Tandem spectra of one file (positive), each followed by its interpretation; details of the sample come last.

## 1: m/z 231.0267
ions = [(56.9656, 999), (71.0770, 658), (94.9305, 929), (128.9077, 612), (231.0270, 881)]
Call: Likely inorganic or metal-containing ion. Collision energy 27.5.

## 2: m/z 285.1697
ions = [(55.0551, 78, "C4H7+"), (67.0550, 112, "C5H7+"), (79.0549, 119, "C6H7+"), (81.0342, 999, "C5H5O+"), (81.0706, 109, "C6H9+"), (83.0863, 187, "C6H11+"), (91.0548, 142, "C7H7+ loss of C8H18O5"), (93.0705, 72, "C7H9+ loss of C8H16O5"), (95.0497, 255, "C6H7O+ loss of C9H18O4"), (105.0703, 121, "C8H9+ loss of C7H16O5"), (111.0809, 114, "C7H11O+ loss of C8H14O4"), (119.0859, 105, "C9H11+ loss of C6H14O5"), (129.0701, 76, "C10H9+ loss of C5H16O5"), (131.0857, 68, "C10H11+ loss of C5H14O5"), (147.1170, 71, "C11H15+ loss of C4H10O5"), (157.1013, 85, "C12H13+ loss of C3H12O5"), (175.1120, 127, "C12H15O+ loss of C3H10O4"), (193.1225, 498, "C12H17O2+ loss of C3H8O3"), (211.1328, 78, "C12H19O3+ loss of C3H6O2"), (267.1592, 129, "C15H23O4+ loss of H2O"), (268.1336, 82), (285.1693, 64, "precursor")]
Call: Likely formula C15H24O5 ([M+H]+, ion C15H25O5+). Likely class: Fatty Acyls. Collision energy 27.5.
Structure candidates for C15H24O5 [M+H]+, most likely first: O=C(CCCCCCCc1ccco1)OCC(O)CO (in silico) 0.11; CCC=CCC1C(=O)CCC1CC(=O)OCC(O)CO 0.10; none of these 0.79

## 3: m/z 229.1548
ions = [(56.9657, 7), (58.0660, 48, "C3H8N+ loss of C8H13NO3"), (59.0738, 10), (60.0816, 60, "C3H10N+ loss of C8H11NO3"), (68.0503, 9), (70.0659, 313, "C4H8N+ loss of C7H13NO3"), (73.0292, 7), (85.0291, 5), (96.0813, 12), (98.0606, 7), (98.9757, 13), (114.0553, 35, "C5H8NO2+ loss of C6H13NO"), (114.0917, 17, "C6H12NO+ loss of C5H9NO2"), (116.0709, 7), (116.9862, 6), (119.0190, 6), (124.0760, 29, "C7H10NO+ loss of C4H11NO2"), (126.0916, 7), (142.0863, 278, "C7H12NO2+ loss of C4H9NO"), (153.0392, 5), (170.0814, 15, "C8H12NO3+ loss of C3H9N"), (229.1546, 999, "precursor")]
Call: Tentatively Tmap, CC(C(=O)N1CCCC1C(=O)[O-])[N+](C)(C)C (C11H21N2O3, [M]+). Likely class: Carboxylic acids and derivatives. Collision energy 27.5.
Structure candidates for C11H20N2O3 [M]+, most likely first: Tmap, CC(C(=O)N1CCCC1C(=O)[O-])[N+](C)(C)C 0.70; none of these 0.30

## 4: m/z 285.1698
ions = [(55.0551, 142, "C4H7+"), (57.0344, 249, "C3H5O+"), (67.0550, 237, "C5H7+"), (79.0549, 238, "C6H7+"), (81.0342, 999, "C5H5O+"), (81.0706, 301, "C6H9+"), (83.0498, 110, "C5H7O+"), (83.0862, 303, "C6H11+"), (85.0290, 437, "C4H5O2+"), (91.0548, 270, "C7H7+ loss of C8H18O5"), (93.0705, 155, "C7H9+ loss of C8H16O5"), (95.0497, 330, "C6H7O+ loss of C9H18O4"), (105.0703, 203, "C8H9+ loss of C7H16O5"), (111.0807, 158, "C7H11O+ loss of C8H14O4"), (119.0858, 179, "C9H11+ loss of C6H14O5"), (131.0858, 115, "C10H11+ loss of C5H14O5"), (147.1167, 181, "C11H15+ loss of C4H10O5"), (157.1014, 161, "C12H13+ loss of C3H12O5"), (175.1117, 193, "C12H15O+ loss of C3H10O4"), (193.1223, 758, "C12H17O2+ loss of C3H8O3"), (211.1328, 490, "C12H19O3+ loss of C3H6O2"), (285.1694, 563, "precursor")]
Call: Likely formula C15H24O5 ([M+H]+, ion C15H25O5+). Likely class: Fatty Acyls. Collision energy 27.5.
Structure candidates for C15H24O5 [M+H]+, most likely first: O=C(CCCCCCCc1ccco1)OCC(O)CO (in silico) 0.11; CCC=CCC1C(=O)CCC1CC(=O)OCC(O)CO 0.10; none of these 0.79

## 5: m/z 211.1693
ions = [(69.0706, 128, "C5H9+ loss of C8H14O2"), (71.0499, 485, "C4H7O+ loss of C9H16O"), (81.0705, 97, "C6H9+ loss of C7H14O2"), (85.0653, 68, "C5H9O+ loss of C8H14O"), (93.0704, 125, "C7H9+ loss of C6H14O2"), (95.0860, 224, "C7H11+ loss of C6H12O2"), (97.0653, 74, "C6H9O+ loss of C7H14O"), (99.0445, 999, "C5H7O2+ loss of C8H16"), (107.0859, 152, "C8H11+ loss of C5H12O2"), (109.1015, 170, "C8H13+ loss of C5H10O2"), (113.0964, 134, "C7H13O+ loss of C6H10O"), (115.0757, 80, "C6H11O2+ loss of C7H12"), (119.0858, 77), (123.1170, 79, "C9H15+ loss of C4H8O2"), (125.0963, 83, "C8H13O+ loss of C5H10O"), (133.1013, 89, "C10H13+ loss of C3H10O2"), (135.1169, 425, "C10H15+ loss of C3H8O2"), (151.1482, 78, "C11H19+ loss of C2H4O2"), (153.1275, 66, "C10H17O+ loss of C3H6O"), (175.1481, 124, "C13H19+ loss of 2 H2O"), (193.1590, 75, "C13H21O+ loss of H2O"), (211.1692, 356, "precursor")]
Call: Likely formula C13H22O2 ([M+H]+, ion C13H23O2+). Collision energy 27.5.

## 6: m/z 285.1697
ions = [(55.0551, 230, "C4H7+"), (57.0344, 498, "C3H5O+"), (67.0551, 333, "C5H7+"), (79.0550, 317, "C6H7+"), (81.0342, 823, "C5H5O+"), (81.0706, 456, "C6H9+"), (83.0499, 182, "C5H7O+"), (83.0863, 386, "C6H11+"), (85.0291, 943, "C4H5O2+"), (91.0549, 400, "C7H7+ loss of C8H18O5"), (93.0705, 251, "C7H9+ loss of C8H16O5"), (95.0498, 441, "C6H7O+ loss of C9H18O4"), (95.0861, 182, "C7H11+ loss of C8H14O5"), (105.0704, 338, "C8H9+ loss of C7H16O5"), (111.0808, 162, "C7H11O+ loss of C8H14O4"), (119.0860, 245, "C9H11+ loss of C6H14O5"), (147.1169, 293, "C11H15+ loss of C4H10O5"), (157.1014, 201, "C12H13+ loss of C3H12O5"), (175.1120, 242, "C12H15O+ loss of C3H10O4"), (193.1226, 999, "C12H17O2+ loss of C3H8O3"), (211.1330, 887, "C12H19O3+ loss of C3H6O2"), (285.1698, 838, "precursor")]
Call: Likely formula C15H24O5 ([M+H]+, ion C15H25O5+). Likely class: Fatty Acyls. Collision energy 27.5.
Structure candidates for C15H24O5 [M+H]+, most likely first: O=C(CCCCCCCc1ccco1)OCC(O)CO (in silico) 0.11; CCC=CCC1C(=O)CCC1CC(=O)OCC(O)CO 0.10; none of these 0.79

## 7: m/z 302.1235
ions = [(57.0343, 34), (61.0292, 27), (67.0551, 297, "C5H7+"), (69.0343, 156, "C4H5O+"), (69.0707, 72, "C5H9+"), (81.0343, 44, "C5H5O+"), (85.0291, 391, "C4H5O2+"), (95.0497, 430, "C6H7O+"), (97.0289, 319, "C5H5O2+"), (103.0395, 36), (109.0287, 65, "C6H5O2+ loss of C7H15NO5"), (112.0760, 326, "C6H10NO+ loss of C7H10O6"), (113.0601, 29), (122.0601, 29), (127.0391, 67, "C6H7O3+ loss of C7H13NO4"), (140.0706, 999, "C7H10NO2+ loss of C6H10O5"), (145.0498, 32), (154.0860, 50, "C8H12NO2+ loss of C5H8O5"), (182.0813, 568, "C9H12NO3+ loss of C4H8O4"), (206.0813, 111, "C11H12NO3+ loss of C2H8O4"), (248.0919, 70, "C13H14NO4+ loss of 3 H2O"), (302.1253, 27, "precursor")]
Call: Likely formula C13H19NO7 ([M+H]+, ion C13H20NO7+). Collision energy 27.5.
Structure candidates for C13H19NO7 [M+H]+, most likely first: CCC1=C(C)C(=O)N(C2OC(CO)C(O)C(O)C2O)C1=O 0.39; none of these 0.61

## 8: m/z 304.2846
ions = [(55.0551, 5), (56.0503, 102, "C3H6N+"), (57.0707, 71, "C4H9+"), (58.0660, 62, "C3H8N+"), (60.0452, 24, "C2H6NO+"), (68.0503, 8), (69.0708, 6), (71.0863, 38, "C5H11+"), (74.0608, 104, "C3H8NO+"), (85.1018, 19, "C6H13+"), (86.0607, 15, "C4H8NO+"), (88.0763, 349, "C4H10NO+"), (104.0709, 8), (104.9927, 10), (113.0603, 8), (118.0866, 67, "C5H12NO2+ loss of C12H26O"), (122.0813, 65, "C4H12NO3+ loss of C13H26"), (256.2634, 325, "C16H34NO+ loss of CH4O2"), (257.2676, 14), (286.2737, 23, "C17H36NO2+ loss of H2O"), (304.2843, 999, "precursor")]
Call: [M+H]+ of C17H37NO3; a weak lead is N,N-bis(2-hydroxyethyl)tridecan-1-amine oxide, CCCCCCCCCCCCC[N+]([O-])(CCO)CCO or something close to it. Likely class: Organonitrogen compounds. Collision energy 27.5.
Structure candidates for C17H37NO3 [M+H]+, most likely first: N,N-bis(2-hydroxyethyl)tridecan-1-amine oxide, CCCCCCCCCCCCC[N+]([O-])(CCO)CCO 0.56; none of these 0.44

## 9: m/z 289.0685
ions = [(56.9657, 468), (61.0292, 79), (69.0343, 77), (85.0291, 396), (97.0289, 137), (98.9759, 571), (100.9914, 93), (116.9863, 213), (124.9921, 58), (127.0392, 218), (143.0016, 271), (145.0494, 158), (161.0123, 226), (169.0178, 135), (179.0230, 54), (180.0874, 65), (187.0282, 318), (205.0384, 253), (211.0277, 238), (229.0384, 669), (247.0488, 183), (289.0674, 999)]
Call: Reads as iron adduct ion (FeC6H21N2O7+). Collision energy 27.5.

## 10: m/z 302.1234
ions = [(69.0343, 152, "C4H5O+"), (70.0659, 606, "C4H8N+"), (81.0342, 87, "C5H5O+"), (81.0704, 85, "C6H9+"), (85.0291, 871, "C4H5O2+"), (97.0290, 461, "C5H5O2+"), (108.0810, 168, "C7H10N+ loss of C6H10O7"), (109.0288, 153, "C6H5O2+ loss of C7H15NO5"), (112.0761, 470, "C6H10NO+ loss of C7H10O6"), (127.0391, 188, "C6H7O3+ loss of C7H13NO4"), (136.0757, 216, "C8H10NO+ loss of C5H10O6"), (140.0706, 618, "C7H10NO2+ loss of C6H10O5"), (145.0496, 153, "C6H9O4+ loss of C7H11NO3"), (152.0707, 224, "C8H10NO2+ loss of C5H10O5"), (154.0864, 88, "C8H12NO2+ loss of C5H8O5"), (158.1176, 317, "C8H16NO2+ loss of C5H4O5"), (164.0708, 271, "C9H10NO2+ loss of C4H10O5"), (178.0862, 189, "C10H12NO2+ loss of C3H8O5"), (182.0813, 999, "C9H12NO3+ loss of C4H8O4"), (206.0812, 414, "C11H12NO3+ loss of C2H8O4"), (248.0927, 103, "C13H14NO4+ loss of 3 H2O"), (257.0083, 106)]
Call: Likely formula C13H19NO7 ([M+H]+, ion C13H20NO7+). Collision energy 27.5.
Structure candidates for C13H19NO7 [M+H]+, most likely first: CCC1=C(C)C(=O)N(C2OC(CO)C(O)C(O)C2O)C1=O 0.13; COc1ccc(NC2OC(CO)C(O)C(O)C2O)c(O)c1 0.03; none of these 0.84

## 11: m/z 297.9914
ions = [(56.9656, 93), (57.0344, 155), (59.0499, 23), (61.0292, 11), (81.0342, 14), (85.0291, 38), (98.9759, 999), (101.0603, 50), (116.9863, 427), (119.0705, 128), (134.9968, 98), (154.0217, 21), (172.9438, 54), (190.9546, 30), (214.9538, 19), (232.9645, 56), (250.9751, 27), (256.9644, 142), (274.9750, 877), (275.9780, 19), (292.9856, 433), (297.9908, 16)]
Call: Likely inorganic or metal-containing ion. Collision energy 27.5.

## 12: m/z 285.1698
ions = [(55.0551, 67, "C4H7+"), (67.0550, 100, "C5H7+"), (79.0549, 112, "C6H7+"), (81.0342, 999, "C5H5O+"), (81.0705, 103, "C6H9+"), (83.0498, 52, "C5H7O+"), (83.0862, 212, "C6H11+"), (91.0548, 140, "C7H7+ loss of C8H18O5"), (93.0705, 66, "C7H9+ loss of C8H16O5"), (95.0497, 265, "C6H7O+ loss of C9H18O4"), (105.0703, 96, "C8H9+ loss of C7H16O5"), (107.0495, 65, "C7H7O+ loss of C8H18O4"), (111.0807, 98, "C7H11O+ loss of C8H14O4"), (119.0857, 87, "C9H11+ loss of C6H14O5"), (129.0701, 64, "C10H9+ loss of C5H16O5"), (131.0856, 63, "C10H11+ loss of C5H14O5"), (147.1169, 77, "C11H15+ loss of C4H10O5"), (157.1012, 90, "C12H13+ loss of C3H12O5"), (175.1118, 118, "C12H15O+ loss of C3H10O4"), (193.1223, 516, "C12H17O2+ loss of C3H8O3"), (211.1327, 70, "C12H19O3+ loss of C3H6O2"), (267.1593, 142, "C15H23O4+ loss of H2O")]
Call: Likely formula C15H24O5 ([M+H]+, ion C15H25O5+). Collision energy 27.5.
Structure candidates for C15H24O5 [M+H]+, most likely first: O=C(CCCCCCCc1ccco1)OCC(O)CO (in silico) 0.11; CCC=CCC1C(=O)CCC1CC(=O)OCC(O)CO 0.10; none of these 0.79

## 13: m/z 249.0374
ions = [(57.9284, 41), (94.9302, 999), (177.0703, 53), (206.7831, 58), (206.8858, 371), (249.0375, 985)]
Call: Likely inorganic or metal-containing ion. Collision energy 27.5.

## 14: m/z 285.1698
ions = [(55.0551, 136, "C4H7+"), (57.0344, 251, "C3H5O+"), (67.0551, 238, "C5H7+"), (79.0549, 210, "C6H7+"), (81.0342, 999, "C5H5O+"), (81.0706, 262, "C6H9+"), (83.0862, 239, "C6H11+"), (85.0290, 438, "C4H5O2+"), (91.0548, 282, "C7H7+ loss of C8H18O5"), (93.0704, 136, "C7H9+ loss of C8H16O5"), (95.0497, 299, "C6H7O+ loss of C9H18O4"), (95.0861, 100, "C7H11+ loss of C8H14O5"), (105.0703, 177, "C8H9+ loss of C7H16O5"), (111.0807, 146, "C7H11O+ loss of C8H14O4"), (119.0857, 175, "C9H11+ loss of C6H14O5"), (129.0699, 119, "C10H9+ loss of C5H16O5"), (147.1170, 156, "C11H15+ loss of C4H10O5"), (157.1011, 163, "C12H13+ loss of C3H12O5"), (175.1120, 174, "C12H15O+ loss of C3H10O4"), (193.1223, 685, "C12H17O2+ loss of C3H8O3"), (211.1329, 410, "C12H19O3+ loss of C3H6O2"), (285.1695, 407, "precursor")]
Call: Likely formula C15H24O5 ([M+H]+, ion C15H25O5+). Likely class: Fatty Acyls. Collision energy 27.5.
Structure candidates for C15H24O5 [M+H]+, most likely first: O=C(CCCCCCCc1ccco1)OCC(O)CO (in silico) 0.11; CCC=CCC1C(=O)CCC1CC(=O)OCC(O)CO 0.10; none of these 0.79

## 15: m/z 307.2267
ions = [(55.0551, 687, "C4H7+"), (67.0550, 414, "C5H7+"), (79.0549, 627, "C6H7+"), (81.0706, 284, "C6H9+"), (83.0861, 191, "C6H11+"), (91.0548, 276, "C7H7+"), (93.0704, 312, "C7H9+"), (95.0861, 170, "C7H11+"), (97.1017, 292, "C7H13+"), (105.0702, 369, "C8H9+"), (107.0495, 834, "C7H7O+"), (107.0860, 449, "C8H11+"), (109.1017, 194, "C8H13+ loss of C11H18O3"), (119.0857, 277, "C9H11+ loss of C10H20O3"), (121.1014, 188, "C9H13+ loss of C10H18O3"), (125.0964, 440, "C8H13O+ loss of C11H18O2"), (133.1014, 236, "C10H13+ loss of C9H18O3"), (147.1170, 176, "C11H15+ loss of C8H16O3"), (149.0961, 461, "C10H13O+ loss of C9H18O2"), (203.1277, 446), (275.2007, 999, "C18H27O2+ loss of CH4O"), (307.2277, 231, "precursor")]
Call: A weak lead: FA 18:4;O methyl ester, C19H30O3, [M+H]+. Collision energy 27.5.

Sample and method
Organism listed for the study: Bergenia purpurascens
MS platform: Q Exactive
Title: Reference metabolome of Bergenia purpurascens, several tissues, redundant spectra removed
